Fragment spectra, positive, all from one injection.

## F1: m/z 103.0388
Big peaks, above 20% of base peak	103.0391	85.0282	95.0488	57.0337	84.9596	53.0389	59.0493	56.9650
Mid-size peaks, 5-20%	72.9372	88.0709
C4H7O3+; most likely C4H6O3 as [M+H]+. No structure assigned. Retention 611 s.

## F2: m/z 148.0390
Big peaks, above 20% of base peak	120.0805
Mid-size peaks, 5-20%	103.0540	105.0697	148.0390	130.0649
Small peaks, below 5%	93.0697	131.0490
Tentative composition C8H6NO2+. Some main peaks are unassigned, so the spectrum may be mixed. Retention 616 s.

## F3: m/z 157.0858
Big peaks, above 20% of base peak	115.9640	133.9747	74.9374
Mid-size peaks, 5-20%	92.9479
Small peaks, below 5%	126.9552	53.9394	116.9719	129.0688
Likely inorganic or metal-containing ion. Retention 608 s.

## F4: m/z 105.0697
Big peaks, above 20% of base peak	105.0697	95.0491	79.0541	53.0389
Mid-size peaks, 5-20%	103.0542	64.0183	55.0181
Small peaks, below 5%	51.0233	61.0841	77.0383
Composition C8H9+; not identified further. Retention 617 s.

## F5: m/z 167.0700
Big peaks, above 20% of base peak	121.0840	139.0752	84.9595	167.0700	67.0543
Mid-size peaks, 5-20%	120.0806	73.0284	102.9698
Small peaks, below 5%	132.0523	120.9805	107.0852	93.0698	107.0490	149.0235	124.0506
Precursor loses CO to 139.0752. Fragments with one fitting formula: 73.0284 C3H5O2+, 67.0543 C5H7+. Retention 616 s.

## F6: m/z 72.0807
Big peaks, above 20% of base peak	72.0807 [C4H10N+ (precursor)]	55.0545 [C4H7+]	57.0576
Small peaks, below 5%	53.0389	56.0498
C4H10N+; most likely C4H9N as [M+H]+. No structure assigned. Retention 605 s.
Candidates, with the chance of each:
- 38% Pyrrolidine, C1CCNC1 as [M+H]+
- 5% 1-amino-2-methylpropan-2-ol, CC(C)(O)CN as [M+H-H2O]+
- 57% none of these

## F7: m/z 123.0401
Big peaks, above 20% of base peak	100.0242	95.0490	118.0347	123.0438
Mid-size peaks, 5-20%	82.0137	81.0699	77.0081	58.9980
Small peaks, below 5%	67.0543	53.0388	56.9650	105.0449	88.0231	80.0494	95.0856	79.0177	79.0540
Probably not a sample metabolite as such: magnesium adduct ion, MgC4H7N2O+. Retention 602 s.

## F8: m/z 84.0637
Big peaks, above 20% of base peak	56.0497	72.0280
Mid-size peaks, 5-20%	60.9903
C4H7N2+; most likely C4H6N2 as [M+H]+. No structure assigned. What was isolated is the M+1 isotope of that ion. Retention 605 s.

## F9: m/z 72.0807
Big peaks, above 20% of base peak	72.0807 [C4H10N+ (precursor)]	55.0545 [C4H7+]	57.0575
Small peaks, below 5%	56.0498	53.0389
Composition C4H10N+; not identified further. Retention 612 s.

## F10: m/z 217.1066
Big peaks, above 20% of base peak	85.0646 [C5H9O+]	217.1048 [C10H17O5+ (precursor)]	59.0493 [C3H7O+]
Mid-size peaks, 5-20%	87.0441 [C4H7O2+]	69.0334 [C4H5O+]	175.9769
Small peaks, below 5%	57.0699 [C4H9+]	171.0573	155.0692 [C8H11O3+]	165.8235	136.9406	90.0128	69.0856
Tentative composition C10H17O5+. Retention 610 s.

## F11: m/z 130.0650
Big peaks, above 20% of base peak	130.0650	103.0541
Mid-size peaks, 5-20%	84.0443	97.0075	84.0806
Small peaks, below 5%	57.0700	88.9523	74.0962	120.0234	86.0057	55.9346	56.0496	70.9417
Composition C9H8N+; not identified further. Retention 612 s.

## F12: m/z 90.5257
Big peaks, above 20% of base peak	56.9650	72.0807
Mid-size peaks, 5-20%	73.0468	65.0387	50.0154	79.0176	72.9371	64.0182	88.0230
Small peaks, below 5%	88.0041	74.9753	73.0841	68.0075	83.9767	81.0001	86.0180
Not annotated. Retention 603 s.

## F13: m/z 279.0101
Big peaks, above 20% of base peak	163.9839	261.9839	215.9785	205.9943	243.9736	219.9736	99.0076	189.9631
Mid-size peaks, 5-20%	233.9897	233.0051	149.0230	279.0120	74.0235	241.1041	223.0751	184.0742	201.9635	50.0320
Precursor loses NH3 to 261.9839, H2O + NH3 to 243.9736, CH3NO to 233.9897, CH2O2 to 233.0051. Fragments with one fitting formula: 99.0076 C4H3O3+, 74.0235 C2H4NO2+. Retention 609 s.

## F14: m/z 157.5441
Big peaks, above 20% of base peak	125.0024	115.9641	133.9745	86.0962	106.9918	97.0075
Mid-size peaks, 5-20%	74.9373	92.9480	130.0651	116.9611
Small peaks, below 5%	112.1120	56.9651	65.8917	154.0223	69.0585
Unassigned. Retention 614 s.

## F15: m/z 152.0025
Big peaks, above 20% of base peak	152.0026 [C5H8Cl2N+ (precursor)]
Mid-size peaks, 5-20%	110.0599	117.0338	116.0260 [C5H7ClN+]
Small peaks, below 5%	89.0151 [C4H6Cl+]	80.0493	129.0198	124.0756	82.0651 [C5H8N+]	106.0731	58.0652 [C3H8N+]	88.0655	109.1383	56.9650
Tentative composition C5H8Cl2N+. Retention 618 s.
Candidates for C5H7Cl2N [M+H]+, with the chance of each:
- 10% ClC1=C(Cl)NCCC1 (in silico)
- 90% none of these

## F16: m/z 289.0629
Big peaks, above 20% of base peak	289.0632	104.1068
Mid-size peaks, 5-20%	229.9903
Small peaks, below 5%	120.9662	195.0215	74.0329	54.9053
Precursor loses C3H9N to 229.9903. Retention 606 s.

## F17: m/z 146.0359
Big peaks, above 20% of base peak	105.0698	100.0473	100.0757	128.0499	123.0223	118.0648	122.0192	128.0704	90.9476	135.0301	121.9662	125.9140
No confident match or formula. Retention 613 s.

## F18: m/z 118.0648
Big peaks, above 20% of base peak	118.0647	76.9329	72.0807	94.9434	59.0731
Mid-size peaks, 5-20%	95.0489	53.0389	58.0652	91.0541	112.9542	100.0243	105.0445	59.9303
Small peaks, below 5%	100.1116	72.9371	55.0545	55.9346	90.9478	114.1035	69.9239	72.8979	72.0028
Composition C8H8N+; not identified further. Retention 619 s.

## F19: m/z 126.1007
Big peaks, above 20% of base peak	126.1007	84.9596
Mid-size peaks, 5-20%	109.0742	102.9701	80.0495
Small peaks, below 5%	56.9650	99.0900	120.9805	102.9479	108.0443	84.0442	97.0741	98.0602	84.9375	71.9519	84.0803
Precursor loses NH3 to 109.0742. Fragments with one fitting formula: 80.0495 C5H6N+. Retention 612 s.

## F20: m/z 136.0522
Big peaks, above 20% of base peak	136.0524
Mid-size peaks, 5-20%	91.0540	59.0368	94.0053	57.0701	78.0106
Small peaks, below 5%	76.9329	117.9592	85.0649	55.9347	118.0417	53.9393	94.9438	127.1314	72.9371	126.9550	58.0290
Precursor loses H2O to 118.0417, C3H6 to 94.0053. Fragments with one fitting formula: 91.0540 C7H7+, 85.0649 C5H9O+, 58.0290 C2H4NO+, 57.0701 C4H9+. Commonly read as 91.0540 (benzyl or tropylium), though other structures fit. Retention 609 s.

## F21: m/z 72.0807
Big peaks, above 20% of base peak	72.0807 [C4H10N+ (precursor)]	55.0545 [C4H7+]	57.0575
Small peaks, below 5%	56.0497	53.0389
C4H10N+; most likely C4H9N as [M+H]+. No structure assigned. Retention 618 s.
Candidates, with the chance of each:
- 38% Pyrrolidine, C1CCNC1 as [M+H]+
- 5% 1-amino-2-methylpropan-2-ol, CC(C)(O)CN as [M+H-H2O]+
- 57% none of these

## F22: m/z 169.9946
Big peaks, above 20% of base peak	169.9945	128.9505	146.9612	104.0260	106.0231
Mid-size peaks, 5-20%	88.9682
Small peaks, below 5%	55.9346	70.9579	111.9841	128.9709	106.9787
Likely inorganic or metal-containing ion. Retention 603 s.

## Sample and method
Organism or sample type: Homo sapiens
Preparation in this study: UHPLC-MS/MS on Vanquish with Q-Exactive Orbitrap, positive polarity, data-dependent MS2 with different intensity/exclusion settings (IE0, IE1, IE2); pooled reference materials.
Run details: material: serum; method: LC-MS/MS positive, data-dependent MS2 setting IE2
Dataset: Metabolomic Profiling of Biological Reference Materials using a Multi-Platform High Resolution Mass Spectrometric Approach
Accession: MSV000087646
